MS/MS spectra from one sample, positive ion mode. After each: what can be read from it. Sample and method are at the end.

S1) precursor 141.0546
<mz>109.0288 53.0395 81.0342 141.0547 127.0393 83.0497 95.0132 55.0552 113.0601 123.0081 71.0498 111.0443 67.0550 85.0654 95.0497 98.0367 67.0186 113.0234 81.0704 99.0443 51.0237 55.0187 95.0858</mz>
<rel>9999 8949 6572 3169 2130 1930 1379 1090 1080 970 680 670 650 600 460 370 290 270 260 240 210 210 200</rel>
<annotation>"C6H5O2+ (CH4O lost)" "C4H5+ (C3H4O3 lost)" "C5H5O+ (C2H4O2 lost)" "C7H9O3+ (precursor)" "C6H7O3+ (CH2 lost)" "C5H7O+ (C2H2O2 lost)" "C5H3O2+ (C2H6O lost)" "C4H7+ (C3H2O3 lost)" "C6H9O2+ (CO lost)" "" "C4H7O+ (C3H2O2 lost)" "C6H7O2+ (CH2O lost)" "C5H7+ (C2H2O3 lost)" "C5H9O+ (C2O2 lost)" "C6H7O+ (CH2O2 lost)" "" "" "" "" "" "" "" ""</annotation>
Call: C7H9O3+; most likely C7H8O3 as [M+H]+. No structure assigned. CE 27.5.

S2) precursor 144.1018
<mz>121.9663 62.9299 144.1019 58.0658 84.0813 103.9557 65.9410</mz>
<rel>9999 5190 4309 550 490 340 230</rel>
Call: Tentative composition C7H14NO2+. Some main peaks are unassigned, so the spectrum may be mixed. CE 27.5.

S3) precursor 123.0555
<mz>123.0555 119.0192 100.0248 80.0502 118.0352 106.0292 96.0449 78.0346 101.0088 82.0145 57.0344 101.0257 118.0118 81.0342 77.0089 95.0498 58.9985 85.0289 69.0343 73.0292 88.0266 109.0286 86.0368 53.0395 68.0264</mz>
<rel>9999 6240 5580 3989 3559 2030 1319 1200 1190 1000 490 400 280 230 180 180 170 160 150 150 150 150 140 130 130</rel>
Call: [M+H]+ of C6H6N2O, probably Nicotinamide, NC(=O)c1cccnc1. CE 27.5.

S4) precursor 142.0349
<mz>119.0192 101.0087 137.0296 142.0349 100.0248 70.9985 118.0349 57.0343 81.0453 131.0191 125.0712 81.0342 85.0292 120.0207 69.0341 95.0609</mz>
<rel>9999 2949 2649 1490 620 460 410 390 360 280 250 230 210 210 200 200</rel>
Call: Likely magnesium adduct ion: MgC4H8NO3+. CE 27.5.

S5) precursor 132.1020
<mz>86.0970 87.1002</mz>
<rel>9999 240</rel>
<annotation>"C5H12N+ (CH2O2 lost)" ""</annotation>
Call: [M+H]+ of C6H13NO2; a weak lead is Leucine, CC(C)CC(N)C(=O)O or something close to it. Class: Carboxylic acids and derivatives. CE 27.5.
Candidates for C6H13NO2 [M+H]+, with the chance of each: Leucine, CC(C)CC(N)C(=O)O (56%); Isoleucine, CCC(C)C(N)C(=O)O (8%); not listed (36%)

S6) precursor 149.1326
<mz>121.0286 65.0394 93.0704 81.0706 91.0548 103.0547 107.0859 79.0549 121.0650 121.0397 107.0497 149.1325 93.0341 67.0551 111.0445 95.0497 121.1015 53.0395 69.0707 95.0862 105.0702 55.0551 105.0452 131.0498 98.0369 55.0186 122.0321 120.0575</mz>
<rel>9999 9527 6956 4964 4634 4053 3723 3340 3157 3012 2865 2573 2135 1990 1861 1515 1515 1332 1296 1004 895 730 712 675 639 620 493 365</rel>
<annotation>"" "C5H5+ (C6H12 lost)" "C7H9+ (C4H8 lost)" "C6H9+ (C5H8 lost)" "C7H7+ (C4H10 lost)" "" "C8H11+ (C3H6 lost)" "C6H7+ (C5H10 lost)" "" "" "" "C11H17+ (precursor)" "" "C5H7+ (C6H10 lost)" "" "" "C9H13+ (C2H4 lost)" "C4H5+ (C7H12 lost)" "C5H9+ (C6H8 lost)" "C7H11+ (C4H6 lost)" "C8H9+ (C3H8 lost)" "C4H7+ (C7H10 lost)" "" "" "" "" "" ""</annotation>
Call: The ion is C11H17+. CE 27.5.

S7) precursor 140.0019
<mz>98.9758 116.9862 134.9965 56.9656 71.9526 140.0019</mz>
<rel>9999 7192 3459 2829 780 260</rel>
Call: Likely inorganic or metal-containing ion. CE 27.5.

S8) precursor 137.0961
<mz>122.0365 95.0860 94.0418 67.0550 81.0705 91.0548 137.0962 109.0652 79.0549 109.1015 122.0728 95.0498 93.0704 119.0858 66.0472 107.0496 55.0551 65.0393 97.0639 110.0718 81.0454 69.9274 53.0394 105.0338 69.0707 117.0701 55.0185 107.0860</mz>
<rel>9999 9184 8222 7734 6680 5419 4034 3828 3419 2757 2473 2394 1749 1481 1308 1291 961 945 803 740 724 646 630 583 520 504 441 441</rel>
<annotation>"" "C7H11+ (C2H2O lost)" "C6H6O+•" "C5H7+ (C4H6O lost)" "C6H9+ (C3H4O lost)" "C7H7+ (C2H6O lost)" "C9H13O+ (precursor)" "C7H9O+ (C2H4 lost)" "C6H7+ (C3H6O lost)" "C8H13+ (CO lost)" "C8H10O+•" "C6H7O+ (C3H6 lost)" "C7H9+ (C2H4O lost)" "C9H11+ (H2O lost)" "" "C7H7O+ (C2H6 lost)" "C4H7+ (C5H6O lost)" "C5H5+ (C4H8O lost)" "" "" "" "" "C4H5+ (C5H8O lost)" "" "C5H9+ (C4H4O lost)" "" "C3H3O+ (C6H10 lost)" "C8H11+ (CH2O lost)"</annotation>
Call: C9H13O+; most likely C9H12O as [M+H]+. No structure assigned. CE 27.5.
Candidates for C9H12O [M+H]+, with the chance of each: Mesitol, Cc1cc(C)c(O)c(C)c1 (40%); 2,4,4-trimethylcyclohexa-2,5-dien-1-one, CC1=CC(C)(C)C=CC1=O (20%); 2,3,6-Trimethylphenol, Cc1ccc(C)c(O)c1C (6%); 3,4,5-trimethylphenol, Cc1cc(O)cc(C)c1C (5%); 2,3,5-trimethylphenol, Cc1cc(C)c(C)c(O)c1 (4%); not listed (25%)

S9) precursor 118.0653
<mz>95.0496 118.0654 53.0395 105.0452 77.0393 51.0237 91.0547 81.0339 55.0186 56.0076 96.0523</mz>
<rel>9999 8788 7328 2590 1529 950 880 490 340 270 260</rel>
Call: The ion is C8H8N+. CE 27.5.

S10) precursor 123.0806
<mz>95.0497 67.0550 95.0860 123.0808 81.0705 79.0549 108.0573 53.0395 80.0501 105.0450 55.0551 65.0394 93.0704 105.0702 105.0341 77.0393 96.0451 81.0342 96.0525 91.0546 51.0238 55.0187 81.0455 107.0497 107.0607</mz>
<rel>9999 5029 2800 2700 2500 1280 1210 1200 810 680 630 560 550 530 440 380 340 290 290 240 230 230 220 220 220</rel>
<annotation>"C6H7O+ (C2H4 lost)" "C5H7+ (C3H4O lost)" "C7H11+ (CO lost)" "C8H11O+ (precursor)" "C6H9+ (C2H2O lost)" "C6H7+ (C2H4O lost)" "C7H8O+•" "C4H5+ (C4H6O lost)" "" "" "C4H7+ (C4H4O lost)" "C5H5+ (C3H6O lost)" "C7H9+ (CH2O lost)" "C8H9+ (H2O lost)" "" "" "" "" "" "" "" "" "" "" ""</annotation>
Call: C8H11O+; most likely C8H10O as [M+H]+. No structure assigned. CE 27.5.

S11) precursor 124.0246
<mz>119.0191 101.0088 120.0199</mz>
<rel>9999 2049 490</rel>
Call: Likely magnesium adduct ion: MgC4H6NO2+. CE 27.5.

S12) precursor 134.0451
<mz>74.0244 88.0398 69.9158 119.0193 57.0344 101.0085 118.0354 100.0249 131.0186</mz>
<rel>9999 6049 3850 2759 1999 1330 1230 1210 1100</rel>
<annotation>"C2H4NO2+ (C2H4O2 lost)" "C3H6NO2+ (CH2O2 lost)" "" "" "C3H5O+ (CH3NO3 lost)" "" "" "" ""</annotation>
Call: Tentatively Aspartic acid, NC(CC(=O)O)C(=O)O (C4H7NO4, [M+H]+). CE 27.5.
Candidates for C4H7NO4 [M+H]+, with the chance of each: Aspartic acid, NC(CC(=O)O)C(=O)O (61%); not listed (39%)

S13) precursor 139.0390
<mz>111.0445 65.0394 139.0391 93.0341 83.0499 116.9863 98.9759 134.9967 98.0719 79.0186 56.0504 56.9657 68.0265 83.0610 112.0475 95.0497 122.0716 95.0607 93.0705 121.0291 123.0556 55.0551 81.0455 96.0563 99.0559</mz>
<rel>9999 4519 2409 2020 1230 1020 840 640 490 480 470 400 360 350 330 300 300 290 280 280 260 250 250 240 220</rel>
<annotation>"C6H7O2+ (CO lost)" "C5H5+ (C2H2O3 lost)" "C7H7O3+ (precursor)" "C6H5O+ (CH2O2 lost)" "C5H7O+ (C2O2 lost)" "" "" "" "" "C5H3O+ (C2H4O2 lost)" "" "" "" "" "" "" "" "" "" "" "" "" "" "" ""</annotation>
Call: Tentatively 3,4-Dihydroxybenzaldehyde, O=Cc1ccc(O)c(O)c1 (C7H6O3, [M+H]+). CE 27.5.
Candidates for C7H6O3 [M+H]+, with the chance of each: 3,4-Dihydroxybenzaldehyde, O=Cc1ccc(O)c(O)c1 (57%); 2,3-Dihydroxybenzaldehyde, O=Cc1cccc(O)c1O (6%); 2,5-Dihydroxybenzaldehyde, O=Cc1cc(O)ccc1O (4%); not listed (33%)

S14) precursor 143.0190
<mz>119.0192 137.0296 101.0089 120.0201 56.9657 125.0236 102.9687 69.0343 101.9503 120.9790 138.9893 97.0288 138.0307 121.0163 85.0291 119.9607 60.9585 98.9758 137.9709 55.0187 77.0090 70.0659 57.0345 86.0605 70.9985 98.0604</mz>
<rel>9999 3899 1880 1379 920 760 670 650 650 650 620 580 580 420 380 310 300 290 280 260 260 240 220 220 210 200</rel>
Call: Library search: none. No confident formula. Losses from the precursor: C2H2O to 101.0089. CE 27.5.

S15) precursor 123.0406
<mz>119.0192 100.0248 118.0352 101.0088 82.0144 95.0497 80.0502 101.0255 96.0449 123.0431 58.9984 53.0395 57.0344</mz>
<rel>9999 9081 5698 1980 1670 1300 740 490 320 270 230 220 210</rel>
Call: Likely magnesium adduct ion: MgC4H7N2O+. CE 27.5.

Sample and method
Species named by the depositors: Lonicera japonica
MS platform: Q Exactive
Study: Reference metabolome of Lonicera japonica, several tissues, redundant spectra removed
